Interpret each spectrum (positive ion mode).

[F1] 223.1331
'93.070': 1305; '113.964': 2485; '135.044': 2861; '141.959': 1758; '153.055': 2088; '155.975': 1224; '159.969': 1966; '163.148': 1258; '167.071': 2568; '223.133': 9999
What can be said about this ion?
Tentative composition C13H19O3+. Eluted at 304 s.
Peak formulas, by exact mass: 223.133 = precursor; 167.071 = C9H11O3+; 153.055 = C8H9O3+; 135.044 = C8H7O2+; 93.070 = C7H9+

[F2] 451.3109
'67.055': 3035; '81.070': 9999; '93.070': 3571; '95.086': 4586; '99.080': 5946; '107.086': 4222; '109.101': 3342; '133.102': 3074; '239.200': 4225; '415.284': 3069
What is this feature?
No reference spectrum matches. Formula: undetermined. By mass alone: 133.102 C10H13+, 109.101 C8H13+, 107.086 C8H11+, 95.086 C7H11+, 93.070 C7H9+, 81.070 C6H9+, 67.055 C5H7+. Eluted at 286 s.

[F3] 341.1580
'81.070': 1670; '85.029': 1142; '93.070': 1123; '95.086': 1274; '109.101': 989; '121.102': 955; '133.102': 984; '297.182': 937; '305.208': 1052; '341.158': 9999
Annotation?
C15H26NaO7+; most likely C15H26O7 as [M+Na]+. No structure assigned. This ion alone may not settle the call. Eluted at 295 s.
Peak formulas, by exact mass: 341.158 = precursor; 133.102 = C10H13+; 121.102 = C9H13+; 109.101 = C8H13+; 95.086 = C7H11+; 93.070 = C7H9+; 85.029 = C4H5O2+; 81.070 = C6H9+

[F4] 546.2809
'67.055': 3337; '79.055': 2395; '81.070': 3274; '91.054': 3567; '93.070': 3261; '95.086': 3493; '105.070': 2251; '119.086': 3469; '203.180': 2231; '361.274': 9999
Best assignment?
Tentatively the lipid LPS 20:4 (C26H44NO9P, [M+H]+). Eluted at 298 s.
Peak formulas, by exact mass: 361.274 = C23H37O3+; 203.180 = C15H23+; 119.086 = C9H11+; 105.070 = C8H9+; 95.086 = C7H11+; 93.070 = C7H9+; 91.054 = C7H7+; 81.070 = C6H9+; 79.055 = C6H7+; 67.055 = C5H7+

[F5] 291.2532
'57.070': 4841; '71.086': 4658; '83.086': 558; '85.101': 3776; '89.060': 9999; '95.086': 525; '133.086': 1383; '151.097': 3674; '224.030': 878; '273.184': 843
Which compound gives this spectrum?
[M+H]+ of C16H34O4; probably 2-[2-(2-decoxyethoxy)ethoxy]ethanol, CCCCCCCCCCOCCOCCOCCO or a near isomer. Eluted at 309 s.
Peak formulas, by exact mass: 151.097 = C6H15O4+; 95.086 = C7H11+; 85.101 = C6H13+; 83.086 = C6H11+; 71.086 = C5H11+; 57.070 = C4H9+
Ranked candidates for C16H34O4 [M+H]+: 2-[2-(2-decoxyethoxy)ethoxy]ethanol, CCCCCCCCCCOCCOCCOCCO, p=70%; none of these, p=30%

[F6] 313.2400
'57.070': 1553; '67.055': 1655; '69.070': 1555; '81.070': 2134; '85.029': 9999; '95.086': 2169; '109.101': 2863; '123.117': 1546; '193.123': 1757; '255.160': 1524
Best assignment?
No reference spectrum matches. Formula: undetermined. By mass alone: 123.117 C9H15+, 109.101 C8H13+, 95.086 C7H11+, 85.029 C4H5O2+, 81.070 C6H9+, 69.070 C5H9+, 67.055 C5H7+, 57.070 C4H9+. Eluted at 305 s.

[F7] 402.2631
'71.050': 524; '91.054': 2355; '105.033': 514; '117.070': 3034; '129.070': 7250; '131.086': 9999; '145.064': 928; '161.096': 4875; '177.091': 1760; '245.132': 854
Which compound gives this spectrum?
The ion is C24H36NO4+. This scan alone may not settle the call. Eluted at 308 s.
Peak formulas, by exact mass: 177.091 = C11H13O2+; 161.096 = C11H13O+; 145.064 = C10H9O+; 131.086 = C10H11+; 129.070 = C10H9+; 117.070 = C9H9+; 105.033 = C7H5O+; 91.054 = C7H7+; 71.050 = C4H7O+

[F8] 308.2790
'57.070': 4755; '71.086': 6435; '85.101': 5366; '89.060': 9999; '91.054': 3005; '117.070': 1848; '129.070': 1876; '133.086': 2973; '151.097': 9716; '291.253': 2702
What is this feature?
Tentatively 2-[2-(2-decoxyethoxy)ethoxy]ethanol, CCCCCCCCCCOCCOCCOCCO or a related isomer (C16H34O4, [M+NH4]+). Class: Organooxygen compounds. Eluted at 307 s.
Peak formulas, by exact mass: 291.253 = C16H35O4+; 151.097 = C6H15O4+; 91.054 = C7H7+; 85.101 = C6H13+; 71.086 = C5H11+; 57.070 = C4H9+
Ranked candidates for C16H34O4 [M+NH4]+: 2-[2-(2-decoxyethoxy)ethoxy]ethanol, CCCCCCCCCCOCCOCCOCCO, p=32%; 2-[2-[2-(7-methylnonoxy)ethoxy]ethoxy]ethanol, CCC(C)CCCCCCOCCOCCOCCO, p=6%; 2-[2-[2-(8-methylnonoxy)ethoxy]ethoxy]ethanol, CC(C)CCCCCCCOCCOCCOCCO, p=5%; 2-[2-[2-(3-methylnonoxy)ethoxy]ethoxy]ethanol, CCCCCCC(C)CCOCCOCCOCCO, p=4%; 2-[2-[2-(2-methylnonoxy)ethoxy]ethoxy]ethanol, CCCCCCCC(C)COCCOCCOCCO, p=3%; none of these, p=50%

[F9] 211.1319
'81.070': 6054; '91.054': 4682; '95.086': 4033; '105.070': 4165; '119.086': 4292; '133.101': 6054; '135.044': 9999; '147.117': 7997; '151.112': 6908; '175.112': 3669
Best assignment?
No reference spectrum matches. Formula: undetermined. Mass differences fit 2 H2O to 175.112, CH2O2 + H2O to 147.117. By mass alone: 151.112 C10H15O+, 147.117 C11H15+, 133.101 C10H13+, 119.086 C9H11+, 105.070 C8H9+, 95.086 C7H11+, 91.054 C7H7+, 81.070 C6H9+. Commonly read as 91.054 (benzyl or tropylium), though other structures fit. Eluted at 304 s.

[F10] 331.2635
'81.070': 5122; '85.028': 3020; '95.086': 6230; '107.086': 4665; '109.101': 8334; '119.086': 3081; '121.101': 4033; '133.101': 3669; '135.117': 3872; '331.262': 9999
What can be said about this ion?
Tentatively the lipid FA 22:4;O (C22H36O3, [M+H-H2O]+). Eluted at 297 s.
Peak formulas, by exact mass: 331.262 = precursor; 135.117 = C10H15+; 133.101 = C10H13+; 121.101 = C9H13+; 119.086 = C9H11+; 109.101 = C8H13+; 107.086 = C8H11+; 95.086 = C7H11+; 85.028 = C4H5O2+; 81.070 = C6H9+

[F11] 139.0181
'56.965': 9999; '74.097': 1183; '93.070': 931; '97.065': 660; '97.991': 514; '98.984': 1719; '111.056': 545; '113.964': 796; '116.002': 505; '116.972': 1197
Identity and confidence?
Reads as calcium adduct ion (CaC4H7N2O+). This scan alone may not settle the call. Eluted at 301 s.

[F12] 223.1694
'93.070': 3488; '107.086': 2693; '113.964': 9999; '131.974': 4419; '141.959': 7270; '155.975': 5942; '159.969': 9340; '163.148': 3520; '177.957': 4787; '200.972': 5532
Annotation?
Tentative composition C14H23O2+. Much of the strong signal is not assigned to this ion. Eluted at 310 s.

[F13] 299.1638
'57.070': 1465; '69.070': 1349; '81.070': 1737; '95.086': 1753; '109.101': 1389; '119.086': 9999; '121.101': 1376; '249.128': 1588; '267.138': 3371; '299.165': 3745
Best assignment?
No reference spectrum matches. Candidate ion formulas, none certain: C19H23O3+ (93% of fragment height). If C19H23O3+: fragments: 267.138 C18H19O2+, 249.128 C18H17O+, 121.101 C9H13+, 119.086 C9H11+, 109.101 C8H13+, 95.086 C7H11+, 81.070 C6H9+, 69.070 C5H9+, 57.070 C4H9+. Mass differences fit CH4O to 267.138. Eluted at 299 s.

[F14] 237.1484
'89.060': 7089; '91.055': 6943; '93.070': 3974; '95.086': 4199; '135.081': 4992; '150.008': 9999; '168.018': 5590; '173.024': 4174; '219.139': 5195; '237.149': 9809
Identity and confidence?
The ion is C14H21O3+. Eluted at 296 s.
Peak formulas, by exact mass: 237.149 = precursor; 219.139 = C14H19O2+; 135.081 = C9H11O+; 95.086 = C7H11+; 93.070 = C7H9+; 91.055 = C7H7+

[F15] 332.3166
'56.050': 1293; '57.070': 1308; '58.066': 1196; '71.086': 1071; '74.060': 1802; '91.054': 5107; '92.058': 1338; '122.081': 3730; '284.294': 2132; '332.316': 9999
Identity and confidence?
Tentative composition C19H42NO3+. Eluted at 304 s.
Peak formulas, by exact mass: 332.316 = precursor; 284.294 = C18H38NO+; 122.081 = C4H12NO3+; 91.054 = C7H7+; 74.060 = C3H8NO+; 71.086 = C5H11+; 58.066 = C3H8N+; 57.070 = C4H9+; 56.050 = C3H6N+
Ranked candidates for C19H42NO3 [M]+: CCCCCCCCCCCCCCC[N+](O)(CCO)CCO (in silico), p=12%; none of these, p=88%

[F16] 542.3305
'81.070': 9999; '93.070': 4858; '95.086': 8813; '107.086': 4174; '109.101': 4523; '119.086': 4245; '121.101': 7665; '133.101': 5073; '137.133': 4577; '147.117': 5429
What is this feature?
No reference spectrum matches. Candidate ion formulas, none certain: C28H48NO9+ (100% of fragment height); C32H48NO4S+ (100% of fragment height). By mass alone: 147.117 C11H15+, 137.133 C10H17+, 133.101 C10H13+, 121.101 C9H13+, 119.086 C9H11+, 109.101 C8H13+, 107.086 C8H11+, 95.086 C7H11+, 93.070 C7H9+, 81.070 C6H9+. Eluted at 297 s.

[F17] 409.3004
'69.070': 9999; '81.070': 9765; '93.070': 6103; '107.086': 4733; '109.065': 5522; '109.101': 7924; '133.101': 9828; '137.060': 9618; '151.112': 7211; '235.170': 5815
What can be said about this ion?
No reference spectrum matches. Formula: undetermined. By mass alone: 133.101 C10H13+, 109.101 C8H13+, 107.086 C8H11+, 93.070 C7H9+, 81.070 C6H9+, 69.070 C5H9+. Eluted at 294 s.

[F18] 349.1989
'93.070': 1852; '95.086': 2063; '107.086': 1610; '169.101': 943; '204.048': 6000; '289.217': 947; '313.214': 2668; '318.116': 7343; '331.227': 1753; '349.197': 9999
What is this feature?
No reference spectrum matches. Formula: undetermined. By mass alone: 169.101 C13H13+, 107.086 C8H11+, 95.086 C7H11+, 93.070 C7H9+. Eluted at 288 s.

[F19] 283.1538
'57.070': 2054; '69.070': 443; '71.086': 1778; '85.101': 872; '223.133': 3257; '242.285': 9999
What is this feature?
Tentative composition C15H23O5+. The call may need more than this one scan. Much of the strong signal is not assigned to this ion. Eluted at 305 s.

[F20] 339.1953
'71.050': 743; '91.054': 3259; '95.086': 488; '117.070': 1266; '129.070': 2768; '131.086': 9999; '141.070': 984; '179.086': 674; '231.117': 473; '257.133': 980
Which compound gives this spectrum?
C22H27O3+; most likely C22H26O3 as [M+H]+. No structure assigned. Eluted at 308 s.
Peak formulas, by exact mass: 257.133 = C20H17+; 179.086 = C14H11+; 141.070 = C11H9+; 131.086 = C10H11+; 129.070 = C10H9+; 117.070 = C9H9+; 95.086 = C7H11+; 91.054 = C7H7+; 71.050 = C4H7O+

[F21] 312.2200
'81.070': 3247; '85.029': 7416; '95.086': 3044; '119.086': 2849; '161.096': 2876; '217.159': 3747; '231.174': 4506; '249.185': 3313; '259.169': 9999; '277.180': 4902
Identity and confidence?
Tentative composition C17H30NO4+. Eluted at 287 s.
Peak formulas, by exact mass: 277.180 = C17H25O3+; 259.169 = C17H23O2+; 249.185 = C16H25O2+; 231.174 = C16H23O+; 217.159 = C15H21O+; 161.096 = C11H13O+; 119.086 = C9H11+; 95.086 = C7H11+; 85.029 = C4H5O2+; 81.070 = C6H9+

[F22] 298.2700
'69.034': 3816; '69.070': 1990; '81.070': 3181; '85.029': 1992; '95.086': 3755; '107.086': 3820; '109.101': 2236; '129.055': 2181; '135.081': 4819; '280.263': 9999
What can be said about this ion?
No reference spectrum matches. Formula: undetermined. By mass alone: 95.086 C7H11+, 85.029 C4H5O2+, 81.070 C6H9+, 69.070 C5H9+, 69.034 C4H5O+. Eluted at 288 s.

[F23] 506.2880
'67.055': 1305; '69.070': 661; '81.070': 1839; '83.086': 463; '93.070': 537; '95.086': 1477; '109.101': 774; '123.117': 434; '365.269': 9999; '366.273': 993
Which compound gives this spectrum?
Tentative composition C24H45NO8P+. Eluted at 307 s.
Peak formulas, by exact mass: 365.269 = C22H37O4+; 123.117 = C9H15+; 109.101 = C8H13+; 95.086 = C7H11+; 93.070 = C7H9+; 83.086 = C6H11+; 81.070 = C6H9+; 69.070 = C5H9+; 67.055 = C5H7+

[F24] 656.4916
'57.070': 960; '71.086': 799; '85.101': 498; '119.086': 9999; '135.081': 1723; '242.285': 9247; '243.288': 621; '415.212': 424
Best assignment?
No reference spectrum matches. Candidate ion formulas, none certain: C37H70NO6S+ (86% of fragment height); C40H66NO6+ (91% of fragment height). By mass alone: 119.086 C9H11+, 71.086 C5H11+, 57.070 C4H9+. Eluted at 293 s.

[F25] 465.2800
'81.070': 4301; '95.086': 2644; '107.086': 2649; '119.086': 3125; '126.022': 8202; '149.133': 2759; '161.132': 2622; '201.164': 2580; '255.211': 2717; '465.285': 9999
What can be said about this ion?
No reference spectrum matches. Formula: undetermined. By mass alone: 161.132 C12H17+, 149.133 C11H17+, 119.086 C9H11+, 107.086 C8H11+, 95.086 C7H11+, 81.070 C6H9+. Eluted at 288 s.

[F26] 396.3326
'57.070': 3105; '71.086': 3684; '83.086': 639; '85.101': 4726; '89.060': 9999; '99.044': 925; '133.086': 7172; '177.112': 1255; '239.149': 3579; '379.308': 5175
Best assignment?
Tentatively 2-[2-[2-[2-(2-decoxyethoxy)ethoxy]ethoxy]ethoxy]ethanol, CCCCCCCCCCOCCOCCOCCOCCOCCO or a related isomer (C20H42O6, [M+NH4]+). Eluted at 306 s.
Peak formulas, by exact mass: 379.308 = C20H43O6+; 239.149 = C10H23O6+; 177.112 = C8H17O4+; 133.086 = C6H13O3+; 99.044 = C5H7O2+; 89.060 = C4H9O2+; 85.101 = C6H13+; 83.086 = C6H11+; 71.086 = C5H11+; 57.070 = C4H9+
Ranked candidates for C20H42O6 [M+NH4]+: 2-[2-[2-[2-(2-decoxyethoxy)ethoxy]ethoxy]ethoxy]ethanol, CCCCCCCCCCOCCOCCOCCOCCOCCO, p=52%; CCCCC(C)CCCCOCCOCCOCCOCCOCCO, p=6%; CCCCCCC(C)CCOCCOCCOCCOCCOCCO, p=5%; CC(C)CCCCCCCOCCOCCOCCOCCOCCO, p=4%; CCCCCC(C)CCCOCCOCCOCCOCCOCCO, p=4%; none of these, p=29%

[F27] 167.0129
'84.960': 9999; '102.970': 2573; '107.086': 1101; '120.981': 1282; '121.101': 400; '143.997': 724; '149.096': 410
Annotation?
Likely inorganic or metal-containing ion. Eluted at 288 s.

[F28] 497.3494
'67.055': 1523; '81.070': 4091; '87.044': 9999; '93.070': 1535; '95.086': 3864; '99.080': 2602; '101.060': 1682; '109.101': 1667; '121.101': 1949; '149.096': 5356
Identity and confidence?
Tentative composition C28H49O7+. This ion alone may not settle the call. Eluted at 293 s.
Peak formulas, by exact mass: 149.096 = C10H13O+; 121.101 = C9H13+; 109.101 = C8H13+; 101.060 = C5H9O2+; 99.080 = C6H11O+; 95.086 = C7H11+; 93.070 = C7H9+; 87.044 = C4H7O2+; 81.070 = C6H9+; 67.055 = C5H7+

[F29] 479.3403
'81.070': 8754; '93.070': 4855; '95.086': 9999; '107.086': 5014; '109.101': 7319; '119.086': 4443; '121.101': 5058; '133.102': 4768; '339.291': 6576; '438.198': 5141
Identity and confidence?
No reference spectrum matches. Candidate ion formulas, none certain: C25H51O6S+ (86% of fragment height). By mass alone: 133.102 C10H13+, 121.101 C9H13+, 119.086 C9H11+, 109.101 C8H13+, 107.086 C8H11+, 95.086 C7H11+, 93.070 C7H9+, 81.070 C6H9+. Eluted at 293 s.

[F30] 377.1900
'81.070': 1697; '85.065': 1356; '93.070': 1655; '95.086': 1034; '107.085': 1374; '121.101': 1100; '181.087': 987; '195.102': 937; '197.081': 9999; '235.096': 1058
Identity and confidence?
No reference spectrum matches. Formula: undetermined. By mass alone: 121.101 C9H13+, 107.085 C8H11+, 95.086 C7H11+, 93.070 C7H9+, 81.070 C6H9+. Eluted at 301 s.

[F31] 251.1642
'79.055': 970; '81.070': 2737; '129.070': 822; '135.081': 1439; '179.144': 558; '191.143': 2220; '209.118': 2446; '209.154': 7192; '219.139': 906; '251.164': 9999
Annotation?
C15H23O3+; most likely C15H22O3 as [M+H]+. No structure assigned. Eluted at 298 s.
Peak formulas, by exact mass: 251.164 = precursor; 219.139 = C14H19O2+; 209.154 = C13H21O2+; 209.118 = C12H17O3+; 191.143 = C13H19O+; 179.144 = C12H19O+; 135.081 = C9H11O+; 129.070 = C10H9+; 81.070 = C6H9+; 79.055 = C6H7+

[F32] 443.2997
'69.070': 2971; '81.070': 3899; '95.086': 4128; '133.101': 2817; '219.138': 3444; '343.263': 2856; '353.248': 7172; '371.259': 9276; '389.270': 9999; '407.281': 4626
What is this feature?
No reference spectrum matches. Formula: undetermined. Mass differences fit 3 H2O to 389.270. By mass alone: 133.101 C10H13+, 95.086 C7H11+, 81.070 C6H9+, 69.070 C5H9+. Eluted at 287 s.

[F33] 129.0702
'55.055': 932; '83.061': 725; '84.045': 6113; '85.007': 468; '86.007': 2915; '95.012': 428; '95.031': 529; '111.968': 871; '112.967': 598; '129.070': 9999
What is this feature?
Tentative composition C10H9+. Eluted at 297 s.

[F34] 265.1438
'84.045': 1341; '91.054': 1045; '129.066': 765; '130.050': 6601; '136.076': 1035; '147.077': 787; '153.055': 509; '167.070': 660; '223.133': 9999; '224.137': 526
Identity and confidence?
Tentative composition C15H21O4+. The call may need more than this one scan. Eluted at 305 s.
Peak formulas, by exact mass: 223.133 = C13H19O3+; 167.070 = C9H11O3+; 153.055 = C8H9O3+; 91.054 = C7H7+

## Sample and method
Species: Homo sapiens
Acquired on: Q Exactive
Preparation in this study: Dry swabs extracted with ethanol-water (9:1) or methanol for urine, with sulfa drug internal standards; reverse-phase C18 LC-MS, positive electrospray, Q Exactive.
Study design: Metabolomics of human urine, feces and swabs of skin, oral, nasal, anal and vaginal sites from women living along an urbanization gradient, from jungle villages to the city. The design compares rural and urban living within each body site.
Run details: material: urine; clinical group: healthy; extract: methanol; method: C18 positive ESI, Q Exactive
Dataset: Amerindians UrbanizationGradient
Keywords: feces, urine, skin, urban
MassIVE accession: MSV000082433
